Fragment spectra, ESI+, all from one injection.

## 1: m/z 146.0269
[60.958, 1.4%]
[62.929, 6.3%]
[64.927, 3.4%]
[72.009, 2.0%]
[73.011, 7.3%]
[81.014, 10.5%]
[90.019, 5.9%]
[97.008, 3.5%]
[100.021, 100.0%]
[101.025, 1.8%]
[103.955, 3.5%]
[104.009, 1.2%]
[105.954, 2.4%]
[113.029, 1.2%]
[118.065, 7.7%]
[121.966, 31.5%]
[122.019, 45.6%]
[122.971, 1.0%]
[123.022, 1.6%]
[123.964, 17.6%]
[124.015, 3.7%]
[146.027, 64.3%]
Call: Ion C5H8NO2S+, likely [M+H]+ of C5H7NO2S; structure open. tR 6.2 min.

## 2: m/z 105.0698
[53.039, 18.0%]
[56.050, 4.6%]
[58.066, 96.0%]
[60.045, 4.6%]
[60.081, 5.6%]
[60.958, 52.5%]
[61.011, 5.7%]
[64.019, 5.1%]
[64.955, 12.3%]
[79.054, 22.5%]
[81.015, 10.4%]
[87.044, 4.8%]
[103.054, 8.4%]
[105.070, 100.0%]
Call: Tentative composition C8H9+. tR 6.3 min.

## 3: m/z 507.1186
[56.050, 3.6%]
[86.006, 2.0%]
[97.076, 3.3%]
[99.092, 4.4%] <C5H11N2+>
[100.021, 5.1%] <C4H6NS+>
[102.037, 3.1%]
[109.076, 3.2%]
[126.037, 11.7%] <C6H8NS+>
[141.048, 4.5%] <C6H9N2S+>
[143.064, 1.5%]
[146.009, 3.8%]
[146.027, 6.0%] <C5H8NO2S+>
[153.048, 4.6%] <C7H9N2S+>
[157.079, 4.1%] <C7H13N2S+>
[160.025, 12.8%] <C6H10NS2+>
[162.055, 1.8%]
[172.043, 4.1%] <C7H10NO2S+>
[199.053, 100.0%]
[200.057, 3.5%]
[201.069, 11.6%] <C8H13N2O2S+>
[203.081, 29.0%] <C11H11N2O2+>
[204.085, 1.8%]
[206.027, 3.2%]
[213.069, 1.9%]
[227.083, 4.9%]
[229.097, 7.7%]
[231.025, 1.5%]
[233.041, 2.3%]
[245.041, 16.3%] <C9H13N2O2S2+>
[271.056, 32.5%]
[272.060, 2.3%]
[273.069, 15.9%]
[302.096, 6.5%] <C15H16N3O2S+>
[305.044, 12.8%] <C11H17N2O2S3+>
[307.056, 3.5%]
[362.100, 2.3%]
Call: Ion C22H27N4O4S3+, likely [M+H]+ of C22H26N4O4S3; structure open. tR 6.2 min.

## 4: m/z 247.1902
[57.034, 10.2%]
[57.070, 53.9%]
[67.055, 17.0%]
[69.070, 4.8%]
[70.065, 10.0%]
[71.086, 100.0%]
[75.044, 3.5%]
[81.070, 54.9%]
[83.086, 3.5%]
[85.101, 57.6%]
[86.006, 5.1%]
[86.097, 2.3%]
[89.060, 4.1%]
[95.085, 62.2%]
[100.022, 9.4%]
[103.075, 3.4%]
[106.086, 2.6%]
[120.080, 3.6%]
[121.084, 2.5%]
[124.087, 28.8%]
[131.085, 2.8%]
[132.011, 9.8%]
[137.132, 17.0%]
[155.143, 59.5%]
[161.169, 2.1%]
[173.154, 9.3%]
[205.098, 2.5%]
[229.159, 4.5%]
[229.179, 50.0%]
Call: Precursor loses H2O to 229.179. Low-mass fragments fit 173.154 C10H21O2+, 155.143 C10H19O+, 124.087 C6H10N3+, 85.101 C6H13+, 71.086 C5H11+, 70.065 C4H8N+, 57.070 C4H9+, 57.034 C3H5O+. tR 6.3 min.

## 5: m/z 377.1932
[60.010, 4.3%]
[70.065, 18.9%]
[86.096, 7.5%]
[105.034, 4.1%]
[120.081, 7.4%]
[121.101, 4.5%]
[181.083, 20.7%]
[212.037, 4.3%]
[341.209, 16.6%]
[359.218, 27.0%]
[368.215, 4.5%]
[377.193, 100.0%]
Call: Low-mass fragments fit 121.101 C9H13+, 120.081 C8H10N+, 86.096 C5H12N+, 70.065 C4H8N+. tR 6.2 min.

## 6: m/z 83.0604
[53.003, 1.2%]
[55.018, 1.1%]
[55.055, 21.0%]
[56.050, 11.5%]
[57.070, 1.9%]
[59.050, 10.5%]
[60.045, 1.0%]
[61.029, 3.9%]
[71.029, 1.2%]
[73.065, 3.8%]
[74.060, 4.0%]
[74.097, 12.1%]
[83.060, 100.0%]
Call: Ion C4H7N2+, likely [M+H]+ of C4H6N2; structure open. tR 6.2 min.

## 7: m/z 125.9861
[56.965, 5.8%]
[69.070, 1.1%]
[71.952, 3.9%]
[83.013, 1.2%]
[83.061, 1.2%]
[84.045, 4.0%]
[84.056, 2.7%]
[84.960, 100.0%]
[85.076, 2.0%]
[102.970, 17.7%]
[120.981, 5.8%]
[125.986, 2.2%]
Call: Likely calcium adduct ion: CaC3H4NO2+. tR 6.2 min.

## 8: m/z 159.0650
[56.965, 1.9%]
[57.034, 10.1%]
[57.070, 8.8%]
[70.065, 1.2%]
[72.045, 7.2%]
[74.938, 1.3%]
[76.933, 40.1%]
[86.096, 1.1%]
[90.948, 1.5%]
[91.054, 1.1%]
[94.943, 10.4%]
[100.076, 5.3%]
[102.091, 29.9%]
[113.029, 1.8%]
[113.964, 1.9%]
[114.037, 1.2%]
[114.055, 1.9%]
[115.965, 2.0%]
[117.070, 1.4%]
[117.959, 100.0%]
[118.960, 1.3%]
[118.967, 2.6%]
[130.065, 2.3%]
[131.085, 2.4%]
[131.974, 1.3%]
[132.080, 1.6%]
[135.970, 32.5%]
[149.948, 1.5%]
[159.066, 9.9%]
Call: Reads as inorganic or metal-containing ion. A better scan would help confirm this. tR 6.2 min.

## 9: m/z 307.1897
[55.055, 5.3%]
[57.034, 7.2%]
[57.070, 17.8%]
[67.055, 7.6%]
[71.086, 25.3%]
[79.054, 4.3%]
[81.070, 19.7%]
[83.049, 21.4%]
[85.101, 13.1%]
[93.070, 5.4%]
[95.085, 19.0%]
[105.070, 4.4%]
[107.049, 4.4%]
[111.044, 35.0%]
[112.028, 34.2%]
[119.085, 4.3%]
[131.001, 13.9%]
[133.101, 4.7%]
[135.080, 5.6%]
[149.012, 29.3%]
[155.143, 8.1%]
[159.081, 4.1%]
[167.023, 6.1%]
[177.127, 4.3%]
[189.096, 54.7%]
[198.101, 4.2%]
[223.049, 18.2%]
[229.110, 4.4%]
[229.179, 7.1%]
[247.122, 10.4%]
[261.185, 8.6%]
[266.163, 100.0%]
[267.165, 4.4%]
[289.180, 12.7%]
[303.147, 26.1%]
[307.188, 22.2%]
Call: The ion is C18H27O4+. A better scan would help confirm this. Some main peaks are unassigned, so the spectrum may be mixed. tR 6.4 min.

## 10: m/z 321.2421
[55.055, 2.4%]
[67.055, 2.8%]
[69.070, 4.0%]
[79.054, 5.9%] <C6H7+>
[81.070, 4.1%] <C6H9+>
[83.049, 2.5%]
[93.070, 3.5%]
[95.086, 7.1%] <C7H11+>
[105.070, 2.1%]
[107.085, 14.9%] <C8H11+>
[109.101, 3.6%]
[119.086, 5.9%] <C9H11+>
[121.101, 4.0%]
[123.080, 3.6%]
[133.101, 4.1%] <C10H13+>
[135.080, 5.5%] <C9H11O+>
[135.117, 2.7%]
[145.101, 2.9%]
[147.117, 2.1%]
[149.096, 5.2%] <C10H13O+>
[149.132, 2.2%]
[159.117, 2.6%]
[161.133, 3.8%]
[163.148, 3.1%]
[165.128, 3.4%]
[175.148, 3.5%]
[177.127, 5.0%] <C12H17O+>
[179.143, 5.8%] <C12H19O+>
[191.143, 8.1%] <C13H19O+>
[205.158, 2.6%]
[257.226, 2.6%]
[275.237, 20.4%] <C19H31O+ loss of CH2O2>
[285.221, 5.3%] <C20H29O+ loss of 2 H2O>
[303.231, 100.0%] <C20H31O2+ loss of H2O>
[304.234, 11.0%]
[321.242, 11.1%] <C20H33O3+ (precursor)>
Call: Tentatively 12,15-Epoxy-13,14-dimethyloctadeca-12,14,16-trienoic acid, CC=Cc1oc(CCCCCCCCCCC(=O)O)c(C)c1C or a related isomer (C20H32O3, [M+H]+). tR 6.3 min.
Structure candidates for C20H32O3 [M+H]+, most likely first: 12,15-Epoxy-13,14-dimethyloctadeca-12,14,16-trienoic acid, CC=Cc1oc(CCCCCCCCCCC(=O)O)c(C)c1C (0.56) | 6-Oxocativic acid, CC1=CC(=O)C2C(C)(C)CCCC2(C)C1CCC(C)CC(=O)O (0.06) | other (0.38)

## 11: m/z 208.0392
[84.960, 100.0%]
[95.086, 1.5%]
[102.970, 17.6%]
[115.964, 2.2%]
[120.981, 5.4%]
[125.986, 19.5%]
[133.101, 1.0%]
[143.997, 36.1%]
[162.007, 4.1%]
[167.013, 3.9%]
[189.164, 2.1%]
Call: Likely calcium adduct ion: CaC7H10N3O2+. tR 6.2 min.

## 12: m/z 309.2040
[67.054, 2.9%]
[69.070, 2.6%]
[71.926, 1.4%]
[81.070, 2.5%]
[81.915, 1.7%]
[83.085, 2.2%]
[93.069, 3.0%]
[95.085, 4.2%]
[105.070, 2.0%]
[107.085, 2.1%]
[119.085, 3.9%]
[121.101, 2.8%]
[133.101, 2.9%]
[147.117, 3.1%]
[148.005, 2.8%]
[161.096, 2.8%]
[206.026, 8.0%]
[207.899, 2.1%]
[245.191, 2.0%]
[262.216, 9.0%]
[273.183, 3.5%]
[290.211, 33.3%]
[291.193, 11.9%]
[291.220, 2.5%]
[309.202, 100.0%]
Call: Tentative composition C16H30NaO4+. The call may need more than this one scan. tR 6.2 min.

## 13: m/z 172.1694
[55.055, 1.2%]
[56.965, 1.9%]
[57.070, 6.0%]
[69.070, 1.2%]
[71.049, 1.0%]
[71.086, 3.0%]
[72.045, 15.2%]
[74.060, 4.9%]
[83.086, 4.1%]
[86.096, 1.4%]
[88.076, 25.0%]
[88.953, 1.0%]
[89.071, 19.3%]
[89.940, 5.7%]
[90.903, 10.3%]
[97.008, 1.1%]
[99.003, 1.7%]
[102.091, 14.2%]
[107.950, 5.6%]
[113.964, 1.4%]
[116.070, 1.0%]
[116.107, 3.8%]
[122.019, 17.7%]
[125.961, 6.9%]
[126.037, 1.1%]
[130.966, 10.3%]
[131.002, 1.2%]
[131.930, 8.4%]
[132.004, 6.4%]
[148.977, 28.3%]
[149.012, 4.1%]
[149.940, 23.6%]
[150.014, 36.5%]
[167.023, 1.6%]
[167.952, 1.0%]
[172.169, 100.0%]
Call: Ion C10H22NO+, likely [M+H]+ of C10H21NO; structure open. tR 6.2 min.

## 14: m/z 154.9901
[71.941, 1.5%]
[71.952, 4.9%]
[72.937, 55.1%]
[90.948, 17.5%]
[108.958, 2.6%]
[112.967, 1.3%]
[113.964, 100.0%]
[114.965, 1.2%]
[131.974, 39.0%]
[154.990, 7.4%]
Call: Reads as inorganic or metal-containing ion. tR 6.2 min.

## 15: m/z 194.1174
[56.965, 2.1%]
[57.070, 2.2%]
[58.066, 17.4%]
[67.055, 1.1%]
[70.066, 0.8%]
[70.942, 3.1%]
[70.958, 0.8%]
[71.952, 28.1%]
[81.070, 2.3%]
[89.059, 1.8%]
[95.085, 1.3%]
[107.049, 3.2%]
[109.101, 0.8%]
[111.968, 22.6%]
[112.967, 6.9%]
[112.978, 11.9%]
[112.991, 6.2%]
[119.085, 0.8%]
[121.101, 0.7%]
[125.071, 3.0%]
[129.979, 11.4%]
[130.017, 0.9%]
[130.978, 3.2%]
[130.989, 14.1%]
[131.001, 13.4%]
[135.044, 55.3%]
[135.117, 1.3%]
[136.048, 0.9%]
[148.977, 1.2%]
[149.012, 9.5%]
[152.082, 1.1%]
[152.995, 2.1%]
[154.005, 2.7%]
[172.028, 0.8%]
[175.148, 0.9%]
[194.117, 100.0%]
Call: Ion C11H16NO2+, likely [M]+ of C11H16NO2; structure open. tR 6.3 min.

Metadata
Source given for the study: food fermentation metagenome
MS platform: Q Exactive
Preparation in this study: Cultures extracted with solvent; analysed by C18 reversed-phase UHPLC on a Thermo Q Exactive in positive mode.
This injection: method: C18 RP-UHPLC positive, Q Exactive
Study: cheese cultures - Jan 2018
